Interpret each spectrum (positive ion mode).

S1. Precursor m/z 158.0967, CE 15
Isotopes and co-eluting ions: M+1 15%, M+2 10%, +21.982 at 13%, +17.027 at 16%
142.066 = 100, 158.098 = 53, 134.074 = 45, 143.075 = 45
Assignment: C11H12N+; most likely C11H11N as [M+H]+. No structure assigned. This scan alone may not settle the call. Confidence 0.83. tR 727 s.
Peaks:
142.066: C10H8N+ (loss of CH4)
158.098: C11H12N+ (precursor)
Possible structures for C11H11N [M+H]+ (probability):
2,4-dimethylquinoline, Cc1cc(C)c2ccccc2n1: 0.16
2,6-Dimethylquinoline, Cc1ccc2nc(C)ccc2c1: 0.08
not listed: 0.76

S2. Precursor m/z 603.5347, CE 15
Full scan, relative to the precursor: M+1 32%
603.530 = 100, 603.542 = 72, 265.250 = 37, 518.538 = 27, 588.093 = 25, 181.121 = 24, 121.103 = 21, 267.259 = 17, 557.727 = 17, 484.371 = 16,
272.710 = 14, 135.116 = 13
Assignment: Tentative composition C39H71O4+. tR 742 s.

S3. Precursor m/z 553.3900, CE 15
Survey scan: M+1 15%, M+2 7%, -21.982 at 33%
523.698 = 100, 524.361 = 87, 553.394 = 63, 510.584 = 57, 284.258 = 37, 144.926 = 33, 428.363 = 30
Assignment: Tentative composition C30H58NaO5S+. This scan alone may not settle the call. Some main peaks are unassigned, so the spectrum may be mixed. tR 749 s.

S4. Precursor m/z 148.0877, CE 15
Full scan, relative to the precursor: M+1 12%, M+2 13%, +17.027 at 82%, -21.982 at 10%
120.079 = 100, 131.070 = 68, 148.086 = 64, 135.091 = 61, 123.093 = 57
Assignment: Tentative composition C8H10N3+. This scan alone may not settle the call. Some main peaks are unassigned, so the spectrum may be mixed. tR 753 s.

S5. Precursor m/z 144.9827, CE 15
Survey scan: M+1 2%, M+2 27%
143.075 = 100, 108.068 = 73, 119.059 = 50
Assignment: Tentative composition C5H2N2NaS+. Some main peaks are unassigned, so the spectrum may be mixed. tR 766 s.

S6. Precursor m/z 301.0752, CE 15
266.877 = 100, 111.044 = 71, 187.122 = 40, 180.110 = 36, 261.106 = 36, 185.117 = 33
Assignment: Composition C18H15NaOP+; not identified further. This ion alone may not settle the call. Some main peaks are unassigned, so the spectrum may be mixed. The spectrum may be mixed. tR 769 s.

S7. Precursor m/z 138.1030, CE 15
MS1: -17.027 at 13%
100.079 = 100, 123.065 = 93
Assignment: Composition C7H12N3+; not identified further. This scan alone may not settle the call. Some main peaks are unassigned, so the spectrum may be mixed. tR 774 s.

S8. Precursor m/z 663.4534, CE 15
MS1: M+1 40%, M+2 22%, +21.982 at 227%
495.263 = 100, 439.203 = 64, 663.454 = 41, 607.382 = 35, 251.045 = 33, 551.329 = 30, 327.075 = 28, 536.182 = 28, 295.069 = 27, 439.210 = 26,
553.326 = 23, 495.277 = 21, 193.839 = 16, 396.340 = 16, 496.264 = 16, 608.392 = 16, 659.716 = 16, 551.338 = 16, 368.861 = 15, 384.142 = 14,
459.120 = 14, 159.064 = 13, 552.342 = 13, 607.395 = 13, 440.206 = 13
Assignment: Composition C42H64O4P+; not identified further. tR 777 s.

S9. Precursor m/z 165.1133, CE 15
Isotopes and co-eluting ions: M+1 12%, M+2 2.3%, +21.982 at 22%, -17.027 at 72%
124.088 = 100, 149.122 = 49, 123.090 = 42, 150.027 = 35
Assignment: Tentative composition C8H13N4+. tR 792 s.

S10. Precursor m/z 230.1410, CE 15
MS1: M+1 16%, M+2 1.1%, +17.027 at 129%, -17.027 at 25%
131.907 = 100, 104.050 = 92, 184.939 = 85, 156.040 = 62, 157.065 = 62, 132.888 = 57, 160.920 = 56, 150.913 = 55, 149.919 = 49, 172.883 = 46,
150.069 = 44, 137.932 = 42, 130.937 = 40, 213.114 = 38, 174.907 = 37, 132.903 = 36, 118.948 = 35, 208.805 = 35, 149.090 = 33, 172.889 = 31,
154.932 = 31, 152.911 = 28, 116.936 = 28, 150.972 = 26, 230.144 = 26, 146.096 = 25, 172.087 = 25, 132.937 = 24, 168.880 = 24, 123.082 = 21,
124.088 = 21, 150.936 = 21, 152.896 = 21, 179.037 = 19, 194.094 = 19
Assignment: Neutral losses: NH3 to 213.114. By mass alone: 123.082 C8H11O+. tR 804 s.

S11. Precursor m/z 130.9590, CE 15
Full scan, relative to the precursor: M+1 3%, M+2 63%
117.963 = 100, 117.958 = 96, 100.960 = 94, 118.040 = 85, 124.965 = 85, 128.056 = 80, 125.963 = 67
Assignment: Reads as inorganic or metal-containing ion. This scan alone may not settle the call. Confidence 0.78. tR 810 s.

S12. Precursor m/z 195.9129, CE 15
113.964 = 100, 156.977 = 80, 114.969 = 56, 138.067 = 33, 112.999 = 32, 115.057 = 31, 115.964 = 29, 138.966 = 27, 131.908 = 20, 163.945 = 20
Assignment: Reads as inorganic or metal-containing ion. This scan alone may not settle the call. Confidence 0.78. The spectrum may be mixed. tR 822 s.

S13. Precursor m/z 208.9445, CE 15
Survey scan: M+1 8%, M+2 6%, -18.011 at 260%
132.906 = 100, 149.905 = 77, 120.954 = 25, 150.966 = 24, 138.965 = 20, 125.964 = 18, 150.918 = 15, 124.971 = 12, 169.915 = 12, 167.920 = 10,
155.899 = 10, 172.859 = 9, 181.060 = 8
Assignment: Reads as inorganic or metal-containing ion. Confidence 0.80. tR 824 s.

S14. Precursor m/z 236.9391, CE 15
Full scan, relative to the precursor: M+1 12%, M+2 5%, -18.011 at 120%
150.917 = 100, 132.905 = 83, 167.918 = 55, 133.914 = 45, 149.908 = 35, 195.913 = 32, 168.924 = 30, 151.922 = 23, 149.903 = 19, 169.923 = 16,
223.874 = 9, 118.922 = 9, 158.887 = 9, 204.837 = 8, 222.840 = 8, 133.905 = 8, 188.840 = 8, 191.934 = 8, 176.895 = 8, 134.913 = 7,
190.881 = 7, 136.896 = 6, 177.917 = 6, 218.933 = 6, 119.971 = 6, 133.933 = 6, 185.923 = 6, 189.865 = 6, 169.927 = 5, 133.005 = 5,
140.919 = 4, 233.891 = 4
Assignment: Reads as inorganic or metal-containing ion. Confidence 0.80. tR 829 s.

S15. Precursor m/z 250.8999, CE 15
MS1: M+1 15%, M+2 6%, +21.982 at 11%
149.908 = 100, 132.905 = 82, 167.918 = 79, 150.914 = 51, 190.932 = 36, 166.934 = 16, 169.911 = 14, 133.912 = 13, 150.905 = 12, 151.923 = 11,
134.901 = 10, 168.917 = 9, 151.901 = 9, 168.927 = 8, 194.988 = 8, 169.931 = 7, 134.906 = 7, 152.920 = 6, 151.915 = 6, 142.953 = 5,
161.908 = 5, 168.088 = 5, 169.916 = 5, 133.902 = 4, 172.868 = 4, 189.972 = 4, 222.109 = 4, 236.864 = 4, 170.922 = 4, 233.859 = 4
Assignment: Reads as inorganic or metal-containing ion. Confidence 0.80. tR 830 s.

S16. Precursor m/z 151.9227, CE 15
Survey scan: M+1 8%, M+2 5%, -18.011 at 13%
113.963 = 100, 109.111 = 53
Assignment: Reads as inorganic or metal-containing ion. This scan alone may not settle the call. Confidence 0.78. tR 833 s.

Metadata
Acquired on: Waters SYNAPT G2-S
